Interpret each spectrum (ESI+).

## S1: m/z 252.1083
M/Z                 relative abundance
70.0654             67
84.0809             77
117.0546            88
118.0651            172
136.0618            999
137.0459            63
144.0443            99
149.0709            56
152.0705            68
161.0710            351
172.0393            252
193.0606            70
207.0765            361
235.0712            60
Tentatively Deoxyadenosine, Nc1ncnc2c1ncn2C1CC(O)C(CO)O1 or a related isomer (C10H13N5O3, [M+H]+). Elutes at 0.4 min.
Annotated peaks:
m/z 70.0654 C4H8N+
m/z 84.0809 C5H10N+
m/z 117.0546 C5H9O3+
m/z 118.0651 C8H8N+
m/z 136.0618 C5H6N5+
m/z 137.0459 C5H5N4O+
m/z 149.0709 C8H9N2O+
m/z 152.0705 C8H10NO2+
m/z 161.0710 C9H9N2O+
m/z 193.0606 C9H9N2O3+

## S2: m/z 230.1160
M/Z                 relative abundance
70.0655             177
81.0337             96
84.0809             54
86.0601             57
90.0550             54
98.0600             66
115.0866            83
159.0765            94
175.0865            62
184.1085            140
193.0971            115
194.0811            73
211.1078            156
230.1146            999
Small ions: 90.0550 C3H8NO2+, 86.0601 C4H8NO+, 84.0809 C5H10N+, 70.0655 C4H8N+. Commonly read as 84.0809 (lysine or pipecolate immonium), 70.0655 (proline immonium), though other structures fit. Formula: undetermined. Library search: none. Elutes at 0.4 min.

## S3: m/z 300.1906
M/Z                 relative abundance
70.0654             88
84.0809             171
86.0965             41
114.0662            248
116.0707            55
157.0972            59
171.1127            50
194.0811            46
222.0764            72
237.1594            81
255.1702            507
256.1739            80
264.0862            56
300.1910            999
Best ion formula, uncertain: C14H26N3O4+. A better scan would help confirm this. Elutes at 0.4 min.
Annotated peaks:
m/z 70.0654 C4H8N+
m/z 84.0809 C5H10N+
m/z 86.0965 C5H12N+
m/z 114.0662 C4H8N3O+
m/z 157.0972 C7H13N2O2+
m/z 171.1127 C8H15N2O2+
m/z 237.1594 C13H21N2O2+
m/z 255.1702 C13H23N2O3+
m/z 300.1910 precursor

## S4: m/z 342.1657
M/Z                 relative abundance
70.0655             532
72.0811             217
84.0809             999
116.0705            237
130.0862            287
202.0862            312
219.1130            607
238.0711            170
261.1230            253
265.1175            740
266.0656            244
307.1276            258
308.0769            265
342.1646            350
Likely metal adduct ion. Elutes at 0.4 min.

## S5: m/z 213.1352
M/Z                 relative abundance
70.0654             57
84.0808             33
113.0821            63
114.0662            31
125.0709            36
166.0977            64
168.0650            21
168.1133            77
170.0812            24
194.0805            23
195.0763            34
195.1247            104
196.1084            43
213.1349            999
Best ion formula, uncertain: C9H17N4O2+. Elutes at 0.4 min.
Annotated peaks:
m/z 70.0654 C4H8N+
m/z 84.0808 C5H10N+
m/z 113.0821 C4H9N4+
m/z 114.0662 C4H8N3O+
m/z 125.0709 C6H9N2O+
m/z 166.0977 C8H12N3O+
m/z 168.1133 C8H14N3O+
m/z 195.1247 C9H15N4O+
m/z 196.1084 C9H14N3O2+
m/z 213.1349 precursor

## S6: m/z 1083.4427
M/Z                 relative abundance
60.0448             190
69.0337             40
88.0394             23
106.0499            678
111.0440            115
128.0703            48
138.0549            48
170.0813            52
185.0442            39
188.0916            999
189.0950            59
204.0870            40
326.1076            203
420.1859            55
Small ions: 106.0499 C3H8NO3+, 60.0448 C2H6NO+. Formula: undetermined. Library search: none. Elutes at 0.4 min.

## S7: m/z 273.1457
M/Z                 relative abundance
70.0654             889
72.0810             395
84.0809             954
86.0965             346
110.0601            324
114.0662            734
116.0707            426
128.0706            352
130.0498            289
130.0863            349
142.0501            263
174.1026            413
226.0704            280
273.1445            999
C12H21N2O5+; most likely C12H20N2O5 as [M+H]+. No structure assigned. Elutes at 0.5 min.
Ranked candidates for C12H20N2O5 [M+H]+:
NC(CCCCC(=O)O)C(=O)N1CCCC1C(=O)O, p=11%
not listed, p=89%
Annotated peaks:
m/z 70.0654 C4H8N+
m/z 72.0810 C4H10N+
m/z 84.0809 C5H10N+
m/z 86.0965 C5H12N+
m/z 110.0601 C6H8NO+
m/z 116.0707 C5H10NO2+
m/z 128.0706 C6H10NO2+
m/z 130.0498 C5H8NO3+
m/z 130.0863 C6H12NO2+
m/z 142.0501 C6H8NO3+
m/z 273.1445 precursor

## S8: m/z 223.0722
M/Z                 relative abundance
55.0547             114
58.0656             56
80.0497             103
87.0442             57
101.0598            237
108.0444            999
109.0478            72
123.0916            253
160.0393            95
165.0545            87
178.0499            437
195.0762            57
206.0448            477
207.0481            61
Best ion formula, uncertain: C10H11N2O4+. Elutes at 0.5 min.
Annotated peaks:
m/z 55.0547 C4H7+
m/z 80.0497 C5H6N+
m/z 87.0442 C4H7O2+
m/z 108.0444 C6H6NO+
m/z 123.0916 C7H11N2+
m/z 160.0393 C9H6NO2+
m/z 165.0545 C9H9O3+
m/z 178.0499 C9H8NO3+
m/z 195.0762 C9H11N2O3+
m/z 206.0448 C10H8NO4+

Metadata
Species: Mus musculus
Acquired on: Q Exactive
Study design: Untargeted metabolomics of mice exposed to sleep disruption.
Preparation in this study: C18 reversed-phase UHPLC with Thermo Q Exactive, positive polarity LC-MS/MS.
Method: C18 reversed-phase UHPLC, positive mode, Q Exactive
Treatment: sleep disruption (group not specified)
Strain: C57BL/6N
Study: ONR MouseStudy
Tags: Sleep disruption
